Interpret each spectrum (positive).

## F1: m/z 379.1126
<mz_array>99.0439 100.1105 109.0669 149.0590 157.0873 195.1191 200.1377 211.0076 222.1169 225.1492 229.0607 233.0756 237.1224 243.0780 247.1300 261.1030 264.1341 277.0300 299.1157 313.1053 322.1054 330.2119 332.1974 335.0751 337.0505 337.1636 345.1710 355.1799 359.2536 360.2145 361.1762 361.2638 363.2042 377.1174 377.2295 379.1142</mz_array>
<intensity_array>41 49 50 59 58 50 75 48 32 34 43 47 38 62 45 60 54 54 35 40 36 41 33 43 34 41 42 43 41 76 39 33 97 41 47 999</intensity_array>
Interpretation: Ion formula probably C20H20NaO6+. This ion alone may not settle the call. RT 5.1 min.

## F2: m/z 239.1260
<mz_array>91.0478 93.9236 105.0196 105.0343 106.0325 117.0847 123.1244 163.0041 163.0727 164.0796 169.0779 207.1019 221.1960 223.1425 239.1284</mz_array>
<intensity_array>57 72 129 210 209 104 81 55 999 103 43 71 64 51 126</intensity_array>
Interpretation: Composition C13H19O4+; not identified further. A better scan would help confirm this. Much of the strong signal is not assigned to this ion. RT 5.2 min.

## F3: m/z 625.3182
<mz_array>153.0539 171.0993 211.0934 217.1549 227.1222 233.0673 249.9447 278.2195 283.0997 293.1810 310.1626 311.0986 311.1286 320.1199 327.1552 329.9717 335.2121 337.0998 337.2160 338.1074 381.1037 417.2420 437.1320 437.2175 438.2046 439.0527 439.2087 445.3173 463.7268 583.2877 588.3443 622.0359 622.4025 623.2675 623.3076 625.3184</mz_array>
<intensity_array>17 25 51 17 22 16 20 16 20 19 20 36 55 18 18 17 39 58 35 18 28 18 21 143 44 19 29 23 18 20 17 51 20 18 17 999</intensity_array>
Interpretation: Ion formula probably C30H50NaO12+. RT 5.2 min.
Assigned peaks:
  625.3184 = C30H50NaO12+ (precursor)
  417.2420 = C19H38NaO8+
  311.0986 = C11H19O10+
  233.0673 = C9H13O7+
  217.1549 = C13H22NaO+
  211.0934 = C9H16NaO4+
  171.0993 = C7H16NaO3+

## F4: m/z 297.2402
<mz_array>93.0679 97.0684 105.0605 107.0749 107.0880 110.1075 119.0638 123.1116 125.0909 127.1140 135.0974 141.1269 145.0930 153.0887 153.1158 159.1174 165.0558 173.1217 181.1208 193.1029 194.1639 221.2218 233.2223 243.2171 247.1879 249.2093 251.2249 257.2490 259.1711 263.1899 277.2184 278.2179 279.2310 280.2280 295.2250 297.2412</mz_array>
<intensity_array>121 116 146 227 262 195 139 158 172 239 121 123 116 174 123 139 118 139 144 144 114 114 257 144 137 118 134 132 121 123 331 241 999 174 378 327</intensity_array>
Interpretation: Ion formula probably C18H33O3+. Much of the strong signal is not assigned to this ion. RT 5.2 min.

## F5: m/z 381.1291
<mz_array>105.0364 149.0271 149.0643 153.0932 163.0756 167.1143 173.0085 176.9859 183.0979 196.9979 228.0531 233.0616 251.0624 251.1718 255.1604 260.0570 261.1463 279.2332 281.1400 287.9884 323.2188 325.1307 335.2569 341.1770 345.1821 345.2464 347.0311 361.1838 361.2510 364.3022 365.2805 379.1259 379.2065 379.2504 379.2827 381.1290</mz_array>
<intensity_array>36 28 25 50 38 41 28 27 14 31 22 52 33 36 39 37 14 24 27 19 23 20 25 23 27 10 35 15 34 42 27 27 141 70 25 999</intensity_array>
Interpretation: Composition C20H22NaO6+; not identified further. This ion alone may not settle the call. RT 5.2 min.

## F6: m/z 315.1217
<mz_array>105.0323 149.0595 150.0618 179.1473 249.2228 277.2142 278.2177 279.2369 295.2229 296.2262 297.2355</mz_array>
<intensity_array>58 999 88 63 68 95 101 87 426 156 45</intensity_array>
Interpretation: Tentatively Diethylene glycol dibenzoate, O=C(OCCOCCOC(=O)c1ccccc1)c1ccccc1 or a related isomer (C18H18O5, [M+H]+). RT 5.3 min.
Possible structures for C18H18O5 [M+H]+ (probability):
  43% Diethylene glycol dibenzoate, O=C(OCCOCCOC(=O)c1ccccc1)c1ccccc1
  57% none of these
Assigned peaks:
  149.0595 = C9H9O2+ (loss of C9H10O3)
  105.0323 = C7H5O+

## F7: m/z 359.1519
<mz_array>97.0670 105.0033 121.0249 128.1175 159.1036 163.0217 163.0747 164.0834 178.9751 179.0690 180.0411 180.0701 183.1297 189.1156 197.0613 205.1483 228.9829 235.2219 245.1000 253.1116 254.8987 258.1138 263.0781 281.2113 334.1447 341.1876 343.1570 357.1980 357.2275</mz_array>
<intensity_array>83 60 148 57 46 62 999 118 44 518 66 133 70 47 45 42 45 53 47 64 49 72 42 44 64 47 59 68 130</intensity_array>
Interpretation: Ion C20H23O6+, likely [M+H]+ of C20H22O6; structure open. A better scan would help confirm this. RT 5.3 min.
Assigned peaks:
  245.1000 = C11H17O6+ (loss of C9H6)
  197.0613 = C13H9O2+ (loss of C7H14O4)
  179.0690 = C10H11O3+ (loss of C10H12O3)
  163.0747 = C10H11O2+ (loss of C10H12O4)

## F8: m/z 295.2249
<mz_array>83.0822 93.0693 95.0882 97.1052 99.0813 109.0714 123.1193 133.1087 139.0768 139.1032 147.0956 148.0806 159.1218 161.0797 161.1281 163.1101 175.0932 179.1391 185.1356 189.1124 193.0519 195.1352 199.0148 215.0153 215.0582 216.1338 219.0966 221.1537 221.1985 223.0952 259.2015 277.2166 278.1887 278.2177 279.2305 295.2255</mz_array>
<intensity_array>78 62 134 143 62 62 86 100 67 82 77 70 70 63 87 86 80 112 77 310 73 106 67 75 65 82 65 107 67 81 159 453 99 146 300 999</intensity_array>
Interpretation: Ion formula probably C18H31O3+. RT 5.3 min.

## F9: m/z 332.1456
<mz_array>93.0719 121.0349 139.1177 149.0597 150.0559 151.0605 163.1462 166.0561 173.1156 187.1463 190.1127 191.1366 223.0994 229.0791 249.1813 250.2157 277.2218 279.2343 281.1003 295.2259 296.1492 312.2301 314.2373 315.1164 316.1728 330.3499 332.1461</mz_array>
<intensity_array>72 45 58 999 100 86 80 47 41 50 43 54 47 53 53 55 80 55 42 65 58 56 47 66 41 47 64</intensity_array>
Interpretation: Ion C18H22NO5+, likely [M+NH4]+ of C18H18O5; structure open. A better scan would help confirm this. RT 5.3 min.
Possible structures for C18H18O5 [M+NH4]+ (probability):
  32% Diethylene glycol dibenzoate, O=C(OCCOCCOC(=O)c1ccccc1)c1ccccc1
  68% none of these
Assigned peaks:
  332.1461 = C18H22NO5+ (precursor)
  187.1463 = C14H19+ (loss of C4H3NO5)
  173.1156 = C9H17O3+ (loss of C9H5NO2)
  163.1462 = C12H19+ (loss of C6H3NO5)
  151.0605 = C5H11O5+ (loss of C13H11N)
  150.0559 = C8H8NO2+ (loss of C10H14O3)
  149.0597 = C9H9O2+ (loss of C9H13NO3)

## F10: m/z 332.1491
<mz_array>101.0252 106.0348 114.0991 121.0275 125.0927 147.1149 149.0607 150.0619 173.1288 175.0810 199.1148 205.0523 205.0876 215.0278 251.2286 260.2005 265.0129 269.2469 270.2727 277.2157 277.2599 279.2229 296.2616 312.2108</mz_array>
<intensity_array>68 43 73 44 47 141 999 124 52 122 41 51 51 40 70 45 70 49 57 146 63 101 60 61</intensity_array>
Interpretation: Composition C18H22NO5+; not identified further. A better scan would help confirm this. RT 5.3 min.
Assigned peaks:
  205.0876 = C12H13O3+ (loss of C6H9NO2)
  149.0607 = C9H9O2+ (loss of C9H13NO3)
  147.1149 = C11H15+ (loss of C7H7NO5)
  121.0275 = C7H5O2+

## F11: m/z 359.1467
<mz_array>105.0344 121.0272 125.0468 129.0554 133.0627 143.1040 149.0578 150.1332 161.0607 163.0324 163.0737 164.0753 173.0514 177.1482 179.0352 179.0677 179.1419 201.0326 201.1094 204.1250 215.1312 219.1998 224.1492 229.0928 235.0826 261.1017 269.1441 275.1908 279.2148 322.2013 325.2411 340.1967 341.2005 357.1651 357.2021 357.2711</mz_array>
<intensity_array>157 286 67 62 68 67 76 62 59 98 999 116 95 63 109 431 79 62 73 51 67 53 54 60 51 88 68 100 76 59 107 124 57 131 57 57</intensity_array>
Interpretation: Ion C20H23O6+, likely [M+H]+ of C20H22O6; structure open. RT 5.3 min.
Assigned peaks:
  179.1419 = C12H19O+ (loss of C8H4O5)
  179.0352 = C9H7O4+ (loss of C11H16O2)
  163.0737 = C10H11O2+ (loss of C10H12O4)
  161.0607 = C10H9O2+ (loss of C10H14O4)
  149.0578 = C9H9O2+
  129.0554 = C6H9O3+
  121.0272 = C7H5O2+
  105.0344 = C7H5O+

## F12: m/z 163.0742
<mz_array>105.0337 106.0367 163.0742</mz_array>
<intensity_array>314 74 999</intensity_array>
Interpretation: Composition C10H11O2+; not identified further. A better scan would help confirm this. RT 5.3 min.
Possible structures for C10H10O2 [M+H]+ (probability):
  37% Benzoylacetone, CC(=O)CC(=O)c1ccccc1
  16% Allyl benzoate, C=CCOC(=O)c1ccccc1
  47% none of these
Assigned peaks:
  163.0742 = C10H11O2+ (precursor)
  105.0337 = C7H5O+ (loss of C3H6O)

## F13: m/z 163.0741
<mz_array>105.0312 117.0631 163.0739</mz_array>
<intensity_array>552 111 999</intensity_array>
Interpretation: Composition C10H11O2+; not identified further. A better scan would help confirm this. RT 5.4 min.

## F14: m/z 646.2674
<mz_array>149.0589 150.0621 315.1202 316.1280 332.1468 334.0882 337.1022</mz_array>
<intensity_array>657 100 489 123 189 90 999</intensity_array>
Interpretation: Tentatively Diethylene glycol dibenzoate, O=C(OCCOCCOC(=O)c1ccccc1)c1ccccc1 (C18H18O5, [2M+NH4]+). This ion alone may not settle the call. RT 5.4 min.
Assigned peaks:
  149.0589 = C9H9O2+

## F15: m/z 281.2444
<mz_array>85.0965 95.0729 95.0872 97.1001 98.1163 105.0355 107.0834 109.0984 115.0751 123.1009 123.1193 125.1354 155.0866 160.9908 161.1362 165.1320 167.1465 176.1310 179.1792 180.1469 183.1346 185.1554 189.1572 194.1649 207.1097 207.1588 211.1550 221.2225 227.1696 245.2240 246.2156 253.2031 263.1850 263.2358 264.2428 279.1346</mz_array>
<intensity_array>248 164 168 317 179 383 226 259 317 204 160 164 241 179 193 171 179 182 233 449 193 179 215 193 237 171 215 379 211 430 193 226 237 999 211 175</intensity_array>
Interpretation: Tentatively the lipid FA 18:2 (C18H32O2, [M+H]+). Much of the strong signal is not assigned to this ion. RT 5.5 min.

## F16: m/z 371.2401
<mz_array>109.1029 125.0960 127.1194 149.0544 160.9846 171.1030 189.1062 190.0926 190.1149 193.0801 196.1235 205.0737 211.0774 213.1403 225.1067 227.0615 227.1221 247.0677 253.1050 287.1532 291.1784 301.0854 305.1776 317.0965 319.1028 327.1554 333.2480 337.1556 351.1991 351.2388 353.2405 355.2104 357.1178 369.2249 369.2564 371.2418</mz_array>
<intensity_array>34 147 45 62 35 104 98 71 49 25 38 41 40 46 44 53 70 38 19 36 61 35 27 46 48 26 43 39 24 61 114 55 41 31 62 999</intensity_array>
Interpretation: Ion formula probably C20H35O6+. This ion alone may not settle the call. RT 5.5 min.

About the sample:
Source given for the study: environmental samples
MS platform: maXis
Study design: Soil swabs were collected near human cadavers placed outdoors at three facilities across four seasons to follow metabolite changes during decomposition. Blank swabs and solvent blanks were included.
This injection: material: soil swab near human cadaver; method: reverse phase C18, positive ESI, maXis II; setting: temperate forest facility; treatment: cadaver decomposition
Title: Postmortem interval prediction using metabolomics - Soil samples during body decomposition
